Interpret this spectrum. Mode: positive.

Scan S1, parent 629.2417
163.036, 4% | 467.189, 100% [C21H32NaO10+] | 468.190, 33% | 629.242, 42% [precursor]
ID: Tentative composition C27H42NaO15+. Observed at 0.7 min.

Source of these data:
Organism: Solanum lycopersicum
Instrument: maXis
Run details: method: C18 reverse phase, positive ESI, maXis Impact; material: tomato fruit; treatment: fresh; setting: Home Garden; organic: yes; extract: ethanol-water (19:1); strain: cherry tomato
Dataset: Sytem wide MS class 2018 Food group 2 tomato
Accession: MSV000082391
